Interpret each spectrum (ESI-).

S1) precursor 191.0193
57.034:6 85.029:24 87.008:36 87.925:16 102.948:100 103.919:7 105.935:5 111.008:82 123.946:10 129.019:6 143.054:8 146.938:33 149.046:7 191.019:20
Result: The ion is C6H7O7-. A better scan would help confirm this. The spectrum may be mixed. RT = 49 s Energy setting: 57.

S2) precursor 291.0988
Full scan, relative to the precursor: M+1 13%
88.040:29[C3H6NO2-] 102.055:6[C4H8NO2-] 114.055:10[C5H8NO2-] 116.050:12[C8H6N-] 130.066:8[C9H8N-] 131.037:21 132.045:11[C8H6NO-] 132.081:10[C9H10N-] 144.044:5[C9H6NO-] 175.087:6[C10H11N2O-] 185.108:9[C12H13N2-] 203.119:43[C12H15N2O- (C2O4 lost)] 247.109:49[C13H15N2O3- (CO2 lost)] 291.099:100[C14H15N2O5- (precursor)]
Result: Best ion formula, uncertain: C14H15N2O5-. Estimated probability 0.56. RT = 50 s Energy setting: 57.

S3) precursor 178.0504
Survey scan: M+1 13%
84.844:6 124.234:6 134.060:100[C8H8NO- (CO2 lost)] 178.050:82[C9H8NO3- (precursor)]
Result: Likely formula C9H9NO3 ([M-H]-, ion C9H8NO3-). A better scan would help confirm this. Estimated probability 0.91. RT = 50 s Energy setting: 57.
Chance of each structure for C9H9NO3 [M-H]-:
  4-Acetamidobenzoic acid, CC(=O)Nc1ccc(C(=O)O)cc1 0.32
  Hippuric acid, O=C(O)CNC(=O)c1ccccc1 0.05
  none of these 0.63

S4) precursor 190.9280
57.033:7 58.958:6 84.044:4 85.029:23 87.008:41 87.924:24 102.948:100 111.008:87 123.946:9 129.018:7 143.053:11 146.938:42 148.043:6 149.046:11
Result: Reads as inorganic or metal-containing ion. Estimated probability 0.80. The spectrum may be mixed. RT = 51 s Energy setting: 57.

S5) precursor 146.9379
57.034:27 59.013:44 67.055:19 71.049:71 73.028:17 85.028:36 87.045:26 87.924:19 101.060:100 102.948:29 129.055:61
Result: Reads as inorganic or metal-containing ion. A better scan would help confirm this. Estimated probability 0.77. The spectrum may be mixed. RT = 52 s Energy setting: 57.

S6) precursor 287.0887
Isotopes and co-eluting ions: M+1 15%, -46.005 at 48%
87.008:20[C3H3O3-] 129.102:9 147.145:10 241.083:100[C8H18O6P- (CH2O2 lost)]
Result: Best ion formula, uncertain: C9H20O8P-. Estimated probability 0.54. RT = 52 s Energy setting: 57.

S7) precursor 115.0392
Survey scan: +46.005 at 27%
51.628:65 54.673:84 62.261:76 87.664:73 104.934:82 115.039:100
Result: Best ion formula, uncertain: C5H7O3-. This ion alone may not settle the call. Some main peaks are unassigned, so the spectrum may be mixed. RT = 52 s Energy setting: 57.

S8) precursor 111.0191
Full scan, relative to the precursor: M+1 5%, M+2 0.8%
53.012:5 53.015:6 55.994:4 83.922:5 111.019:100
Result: Best ion formula, uncertain: C4H3N2O2-. A better scan would help confirm this. RT = 52 s Energy setting: 57.

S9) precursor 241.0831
59.013:20[C2H3O2-] 71.013:39[C3H3O2-] 111.019:30[C2H8O3P-] 112.039:12 124.027:32 129.102:16 140.071:18 153.103:18 154.123:11 155.082:18[C5H16O3P- (C3H2O3 lost)] 169.098:57[C6H18O3P- (C2O3 lost)] 181.098:74 197.129:100 241.085:17[C8H18O6P- (precursor)]
Result: Best ion formula, uncertain: C8H18O6P-. This ion alone may not settle the call. Estimated probability 0.60. The spectrum may be mixed. RT = 53 s Energy setting: 57.

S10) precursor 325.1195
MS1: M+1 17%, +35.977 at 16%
82.953:28 99.019:20[C3H3N2O2-] 113.035:33[C4H5N2O2-] 119.049:50[C8H7O-] 129.841:9 219.078:41 294.951:8 325.119:100[C18H17N2O4- (precursor)]
Result: Likely O=C1NC(Cc2ccc(O)cc2)C(=O)NC1Cc1ccc(O)cc1 or a close isomer (C18H18N2O4, [M-H]-). Likely class: Carboxylic acids and derivatives. Estimated probability 0.81. RT = 53 s Energy setting: 57.
Chance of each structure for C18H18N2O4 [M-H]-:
  O=C1NC(Cc2ccc(O)cc2)C(=O)NC1Cc1ccc(O)cc1 0.81
  none of these 0.19

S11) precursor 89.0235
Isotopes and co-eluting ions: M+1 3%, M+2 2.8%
54.434:6 55.007:6 59.013:35[C2H3O2- (CH2O lost)] 89.024:100[C3H5O3- (precursor)]
Result: Likely formula C3H6O3 ([M-H]-, ion C3H5O3-). Estimated probability 0.80. RT = 53 s Energy setting: 57.
Chance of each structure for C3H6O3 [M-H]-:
  3-hydroxypropionic acid, O=C(O)CCO 0.07
  Methoxyacetic acid, COCC(=O)O 0.04
  3-(hydroxymethyl)oxiran-2-ol, OCC1OC1O 0.04
  oxetane-2,2-diol, OC1(O)CCO1 0.03
  none of these 0.82

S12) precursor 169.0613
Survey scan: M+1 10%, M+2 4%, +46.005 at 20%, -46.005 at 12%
69.976:6 95.024:16[C4H3N2O- (C3H6O2 lost)] 112.026:7 128.996:7 137.035:15[C6H5N2O2- (CH4O lost)] 139.051:100[C6H7N2O2- (CH2O lost)] 169.061:26[C7H9N2O3- (precursor)]
Result: Best ion formula, uncertain: C7H9N2O3-. Estimated probability 0.86. RT = 54 s Energy setting: 57.

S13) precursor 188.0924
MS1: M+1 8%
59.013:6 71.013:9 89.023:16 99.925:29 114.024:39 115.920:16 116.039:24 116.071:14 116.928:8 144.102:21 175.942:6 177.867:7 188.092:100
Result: Likely formula C8H15NO4 ([M-H]-, ion C8H14NO4-). RT = 55 s Energy setting: 57.

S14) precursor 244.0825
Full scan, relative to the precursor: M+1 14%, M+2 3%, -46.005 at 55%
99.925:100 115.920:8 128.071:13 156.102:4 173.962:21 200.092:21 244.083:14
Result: Best ion formula, uncertain: C10H14NO6-. Some main peaks are unassigned, so the spectrum may be mixed. RT = 56 s Energy setting: 57.

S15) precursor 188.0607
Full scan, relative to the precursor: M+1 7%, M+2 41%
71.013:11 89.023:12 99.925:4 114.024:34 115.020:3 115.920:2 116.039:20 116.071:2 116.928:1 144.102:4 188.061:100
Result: No confident match or formula. RT = 56 s Energy setting: 57.

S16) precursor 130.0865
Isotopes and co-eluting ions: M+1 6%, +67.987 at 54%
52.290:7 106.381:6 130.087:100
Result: The ion is C6H12NO2-. May be an in-source fragment. RT = 56 s Energy setting: 57.

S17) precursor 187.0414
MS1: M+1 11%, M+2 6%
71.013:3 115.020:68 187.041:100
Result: Ranked ion formulas (unconfirmed): C8H11O3S- (score 0.52, explains 64%). The first would be C8H12O3S as [M-H]-. Under C8H11O3S-: assigned ions: 115.020 C5H7OS-, 71.013 C3H3O2-. RT = 56 s Energy setting: 57.

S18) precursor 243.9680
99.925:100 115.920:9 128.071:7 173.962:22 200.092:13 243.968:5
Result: Reads as inorganic or metal-containing ion. Estimated probability 0.80. The spectrum may be mixed. RT = 56 s Energy setting: 57.

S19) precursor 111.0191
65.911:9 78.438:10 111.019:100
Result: Best ion formula, uncertain: C4H3N2O2-. A better scan would help confirm this. RT = 56 s Energy setting: 57.

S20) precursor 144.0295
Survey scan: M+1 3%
53.024:14 72.044:41[C3H6NO- (C2O3 lost)] 74.024:39[C2H4NO2- (C3H2O2 lost)] 74.878:16 100.040:100[C4H6NO2- (CO2 lost)] 102.055:18 122.873:15
Result: Likely formula C5H7NO4 ([M-H]-, ion C5H6NO4-). Estimated probability 0.86. RT = 57 s Energy setting: 57.
Chance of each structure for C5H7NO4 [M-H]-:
  2-(2-oxopropanoylamino)acetic acid, CC(=O)C(=O)NCC(=O)O 0.18
  2-(oxaldehydoylamino)propanoic acid, CC(NC(=O)C=O)C(=O)O 0.04
  none of these 0.78

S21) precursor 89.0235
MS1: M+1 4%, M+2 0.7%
50.014:4 71.013:4[C3H3O2- (H2O lost)] 89.024:100[C3H5O3- (precursor)]
Result: Likely formula C3H6O3 ([M-H]-, ion C3H5O3-). Estimated probability 0.91. RT = 58 s Energy setting: 57.
Chance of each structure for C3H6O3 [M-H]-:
  Dihydroxyacetone, O=C(CO)CO 0.14
  Lactic acid, CC(O)C(=O)O 0.10
  none of these 0.76

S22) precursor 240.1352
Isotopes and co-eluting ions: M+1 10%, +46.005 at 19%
58.029:7[C2H4NO-] 80.963:13 82.065:8[C5H8N-] 83.025:7[C3H3N2O-] 112.027:7 124.027:22 138.883:8 140.071:16[C7H10NO2-] 153.102:13[C8H13N2O- (C3H5NO2 lost)] 155.082:20[C7H11N2O2- (C4H7NO lost)] 169.097:62[C8H13N2O2- (C3H5NO lost)] 181.098:58[C9H13N2O2- (C2H5NO lost)] 222.124:19[C11H16N3O2- (H2O lost)] 240.135:100[C11H18N3O3- (precursor)]
Result: Likely formula C11H19N3O3 ([M-H]-, ion C11H18N3O3-). Likely class: Carboxylic acids and derivatives. A better scan would help confirm this. Estimated probability 0.92. RT = 58 s Energy setting: 57.
Chance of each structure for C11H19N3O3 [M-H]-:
  CC(C)CC1NC(=O)C(CCC(N)=O)NC1=O 0.47
  3-(5-butan-2-yl-3,6-dioxopiperazin-2-yl)propanamide, CCC(C)C1NC(=O)C(CCC(N)=O)NC1=O (in silico) 0.03
  none of these 0.50

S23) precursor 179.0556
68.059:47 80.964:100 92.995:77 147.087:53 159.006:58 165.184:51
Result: Best ion formula, uncertain: C6H11O6-. This ion alone may not settle the call. Some main peaks are unassigned, so the spectrum may be mixed. RT = 58 s Energy setting: 57.

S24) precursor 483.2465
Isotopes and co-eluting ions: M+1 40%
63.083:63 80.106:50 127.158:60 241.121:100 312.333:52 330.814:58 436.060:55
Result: The ion is C22H35N4O8-. This ion alone may not settle the call. Some main peaks are unassigned, so the spectrum may be mixed. RT = 58 s Energy setting: 57.

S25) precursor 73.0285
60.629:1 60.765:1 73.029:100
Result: Best ion formula, uncertain: C3H5O2-. May be an in-source fragment. RT = 59 s Energy setting: 57.

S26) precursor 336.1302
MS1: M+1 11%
72.043:18 73.028:21[C3H5O2-] 89.023:20[C3H5O3-] 117.018:100[C4H5O4-]
Result: Best ion formula, uncertain: C13H22NO9-. Estimated probability 0.53. RT = 59 s Energy setting: 57.

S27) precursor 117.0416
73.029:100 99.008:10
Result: Best ion formula, uncertain: C2H5N4O2-. A better scan would help confirm this. Estimated probability 0.75. The spectrum may be mixed. RT = 59 s Energy setting: 57.
Chance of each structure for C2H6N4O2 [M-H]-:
  Biurea, NC(=O)NNC(N)=O 0.18
  none of these 0.82

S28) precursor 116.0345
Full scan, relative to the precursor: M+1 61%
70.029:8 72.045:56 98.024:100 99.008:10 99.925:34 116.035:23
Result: Precursor loses H2O to 98.024, CO2 to 72.045. RT = 59 s Energy setting: 57.

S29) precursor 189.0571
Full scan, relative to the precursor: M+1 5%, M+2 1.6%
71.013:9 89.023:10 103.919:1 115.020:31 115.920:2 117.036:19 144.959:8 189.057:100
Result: Ranked ion formulas (unconfirmed): C8H13O3S- (score 0.53, explains 67%). The first would be C8H14O3S as [M-H]-. Under C8H13O3S-: fragments: 117.036 C5H9OS-, 115.020 C5H7OS-, 89.023 C3H5O3-, 71.013 C3H3O2-. RT = 59 s Energy setting: 57.

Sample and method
Acquired on: Thermo Q Exactive HF hybrid Orbitrap
Study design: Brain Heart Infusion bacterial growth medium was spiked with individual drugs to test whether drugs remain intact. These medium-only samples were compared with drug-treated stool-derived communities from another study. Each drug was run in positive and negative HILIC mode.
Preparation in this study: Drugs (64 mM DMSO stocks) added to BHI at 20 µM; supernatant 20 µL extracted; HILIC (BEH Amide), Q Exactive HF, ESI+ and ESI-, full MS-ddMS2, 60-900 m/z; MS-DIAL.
Medium: Brain Heart Infusion
Material: bacterial growth medium
Run type: medium control
Dose: 20 µM
Treatment: Tetrahydrozolinehydrochloride
Title: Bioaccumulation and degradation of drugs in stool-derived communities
